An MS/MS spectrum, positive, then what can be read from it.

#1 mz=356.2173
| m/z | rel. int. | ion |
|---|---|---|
| 85.0286 | 60 | C4H5O2+ |
| 86.0967 | 24 | C5H12N+ |
| 110.0715 | 29 | C5H8N3+ histidine immonium |
| 195.0654 | 25 | C10H11O4+ loss of C7H19N3O |
| 213.0762 | 40 | C10H13O5+ loss of C7H17N3 |
| 268.2021 | 24 | C14H26N3O2+ loss of C3H4O3 |
| 279.0869 | 27 |  |
| 297.0971 | 19 |  |
| 314.2072 | 17 | C15H28N3O4+ loss of C2H2O |
| 356.2166 | 100 | precursor |
Interpretation: Likely N(alpha)-acetyl-N(tele)-(1,4-dihydroxynonan-3-yl)-histidine, CCCCCC(O)C(CCO)n1cnc(CC(NC(C)=O)C(=O)O)c1 (C17H29N3O5, [M+H]+). Confidence 0.70. tR 2.1 min.
Ranked candidates for C17H29N3O5 [M+H]+: N(alpha)-acetyl-N(tele)-(1,4-dihydroxynonan-3-yl)-histidine, CCCCCC(O)C(CCO)n1cnc(CC(NC(C)=O)C(=O)O)c1 (0.70); none of these (0.30)

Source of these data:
Organism: Mus musculus
Instrument: Q Exactive
Preparation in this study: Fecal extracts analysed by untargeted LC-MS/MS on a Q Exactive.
Material: feces
Treatment: vehicle
Medium: normal chow diet
Study: BSH diet mouse fecal QE
Accession: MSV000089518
